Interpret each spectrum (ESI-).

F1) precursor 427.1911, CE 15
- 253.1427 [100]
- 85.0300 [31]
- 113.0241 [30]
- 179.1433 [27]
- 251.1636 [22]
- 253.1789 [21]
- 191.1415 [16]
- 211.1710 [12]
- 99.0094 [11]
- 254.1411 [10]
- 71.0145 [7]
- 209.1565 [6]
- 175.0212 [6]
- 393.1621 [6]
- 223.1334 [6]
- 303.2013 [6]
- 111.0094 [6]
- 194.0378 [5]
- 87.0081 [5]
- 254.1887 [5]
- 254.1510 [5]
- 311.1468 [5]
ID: Candidate ion formulas, none certain: C20H31N2O6S- (100% of fragment height). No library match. Observed at 415 s.

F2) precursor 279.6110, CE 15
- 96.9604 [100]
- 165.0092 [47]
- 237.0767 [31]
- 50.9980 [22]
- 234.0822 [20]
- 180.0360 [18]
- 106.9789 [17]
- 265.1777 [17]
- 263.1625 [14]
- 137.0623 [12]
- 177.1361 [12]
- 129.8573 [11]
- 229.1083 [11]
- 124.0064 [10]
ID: Reads as multiply charged ion. Another ion of the same compound would help confirm this. Confidence 0.90. Observed at 463 s.

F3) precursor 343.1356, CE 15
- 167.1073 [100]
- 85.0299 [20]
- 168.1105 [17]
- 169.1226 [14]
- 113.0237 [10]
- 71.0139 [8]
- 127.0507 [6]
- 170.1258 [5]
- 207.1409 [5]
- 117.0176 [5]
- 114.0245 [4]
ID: Formula: undetermined. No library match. Observed at 409 s.

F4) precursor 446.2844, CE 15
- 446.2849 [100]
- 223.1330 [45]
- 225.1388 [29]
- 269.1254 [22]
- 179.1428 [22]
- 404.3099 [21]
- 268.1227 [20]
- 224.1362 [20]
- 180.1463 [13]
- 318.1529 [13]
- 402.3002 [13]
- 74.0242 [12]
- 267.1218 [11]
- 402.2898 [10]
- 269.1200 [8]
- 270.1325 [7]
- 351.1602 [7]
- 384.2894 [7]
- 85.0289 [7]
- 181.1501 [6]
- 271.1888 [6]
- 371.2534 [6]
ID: Neutral losses: C2H5NO2 to 371.2534. Formula: undetermined. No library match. Observed at 423 s.

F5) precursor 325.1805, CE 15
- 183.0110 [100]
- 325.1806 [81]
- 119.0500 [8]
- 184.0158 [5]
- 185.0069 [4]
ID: Probably not a sample metabolite as such: iron adduct ion, FeC12H33N2O4-. Confidence 0.54. Observed at 475 s.

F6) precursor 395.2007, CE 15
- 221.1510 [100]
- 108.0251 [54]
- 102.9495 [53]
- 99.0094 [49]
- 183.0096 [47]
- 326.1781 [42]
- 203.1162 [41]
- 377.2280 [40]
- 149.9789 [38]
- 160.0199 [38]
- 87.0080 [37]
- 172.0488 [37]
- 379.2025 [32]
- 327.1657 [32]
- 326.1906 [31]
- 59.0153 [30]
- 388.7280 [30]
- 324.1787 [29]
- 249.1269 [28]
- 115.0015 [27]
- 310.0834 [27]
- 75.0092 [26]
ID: Formula: undetermined. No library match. Observed at 464 s.

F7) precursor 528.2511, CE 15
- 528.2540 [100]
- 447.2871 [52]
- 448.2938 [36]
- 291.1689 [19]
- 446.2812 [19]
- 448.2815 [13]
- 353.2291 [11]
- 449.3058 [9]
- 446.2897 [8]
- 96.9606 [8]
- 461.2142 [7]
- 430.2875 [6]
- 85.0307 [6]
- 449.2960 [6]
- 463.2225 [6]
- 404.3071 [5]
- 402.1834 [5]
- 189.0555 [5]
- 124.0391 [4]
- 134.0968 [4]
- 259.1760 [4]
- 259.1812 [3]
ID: Neutral losses: SO3 to 448.2938. Formula: undetermined. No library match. Observed at 406 s.

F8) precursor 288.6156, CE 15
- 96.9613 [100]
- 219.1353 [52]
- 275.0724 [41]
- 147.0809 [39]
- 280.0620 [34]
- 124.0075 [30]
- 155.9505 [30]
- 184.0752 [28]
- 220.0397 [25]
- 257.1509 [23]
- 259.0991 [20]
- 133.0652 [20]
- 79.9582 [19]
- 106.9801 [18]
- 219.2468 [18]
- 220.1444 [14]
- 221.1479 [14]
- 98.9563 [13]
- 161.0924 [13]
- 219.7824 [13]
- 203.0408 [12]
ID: Reads as multiply charged ion. Another ion of the same compound would help confirm this. Confidence 0.90. Observed at 459 s.

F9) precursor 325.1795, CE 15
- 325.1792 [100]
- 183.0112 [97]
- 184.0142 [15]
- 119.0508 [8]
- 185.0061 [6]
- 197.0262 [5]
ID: Probably not a sample metabolite as such: iron adduct ion, FeC12H33N2O4-. Confidence 0.54. Observed at 459 s.

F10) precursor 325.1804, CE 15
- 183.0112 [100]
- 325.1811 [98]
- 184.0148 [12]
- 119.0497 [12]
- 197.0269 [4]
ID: Probably not a sample metabolite as such: iron adduct ion, FeC12H33N2O4-. Confidence 0.54. Observed at 482 s.

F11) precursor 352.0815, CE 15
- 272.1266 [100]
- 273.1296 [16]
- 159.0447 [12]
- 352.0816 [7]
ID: Neutral losses: SO3 to 272.1266. Candidate ion formulas, none certain: C11H18N3O8S- (80% of fragment height). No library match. Observed at 400 s.

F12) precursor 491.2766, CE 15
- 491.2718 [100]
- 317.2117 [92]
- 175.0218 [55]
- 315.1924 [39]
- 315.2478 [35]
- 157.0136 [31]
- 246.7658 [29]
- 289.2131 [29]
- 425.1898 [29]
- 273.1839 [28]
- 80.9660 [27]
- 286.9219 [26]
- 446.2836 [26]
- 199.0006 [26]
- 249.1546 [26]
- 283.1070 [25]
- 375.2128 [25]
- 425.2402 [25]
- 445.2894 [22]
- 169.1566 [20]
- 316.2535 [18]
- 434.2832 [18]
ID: Neutral losses: C6H8O6 to 315.2478. Formula: undetermined. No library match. Observed at 456 s.

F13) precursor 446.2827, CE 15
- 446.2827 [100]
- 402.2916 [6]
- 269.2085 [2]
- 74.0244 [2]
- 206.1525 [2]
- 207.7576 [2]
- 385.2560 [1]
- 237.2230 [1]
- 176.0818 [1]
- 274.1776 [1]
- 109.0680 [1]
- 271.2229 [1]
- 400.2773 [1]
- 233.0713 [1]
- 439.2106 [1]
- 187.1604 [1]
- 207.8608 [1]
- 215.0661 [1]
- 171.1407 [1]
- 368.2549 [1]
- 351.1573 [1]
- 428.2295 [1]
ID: Neutral losses: CO2 to 402.2916, CH2O2 to 400.2773. Formula: undetermined. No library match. Observed at 450 s.

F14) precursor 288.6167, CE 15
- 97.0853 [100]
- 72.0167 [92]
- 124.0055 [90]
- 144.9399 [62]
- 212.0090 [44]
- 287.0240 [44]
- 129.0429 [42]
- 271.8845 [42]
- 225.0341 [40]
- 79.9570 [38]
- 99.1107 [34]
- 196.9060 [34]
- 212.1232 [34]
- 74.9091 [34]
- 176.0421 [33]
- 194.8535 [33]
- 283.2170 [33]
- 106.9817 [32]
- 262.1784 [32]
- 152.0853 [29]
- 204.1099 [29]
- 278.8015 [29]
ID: Reads as inorganic or metal-containing ion. A better scan would help confirm this. Confidence 0.76. Observed at 477 s.

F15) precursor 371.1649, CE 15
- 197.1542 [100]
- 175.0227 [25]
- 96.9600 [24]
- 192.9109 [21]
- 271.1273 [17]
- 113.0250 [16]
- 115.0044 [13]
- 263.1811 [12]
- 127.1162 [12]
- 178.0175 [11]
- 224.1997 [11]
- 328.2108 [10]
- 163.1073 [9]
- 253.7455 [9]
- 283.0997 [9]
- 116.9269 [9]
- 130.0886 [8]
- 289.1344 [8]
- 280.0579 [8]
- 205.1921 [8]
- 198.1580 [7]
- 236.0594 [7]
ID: Candidate ion formulas, none certain: C17H27N2O5S- (65% of fragment height). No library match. Observed at 453 s.

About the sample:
MS platform: Waters SYNAPT G2-S
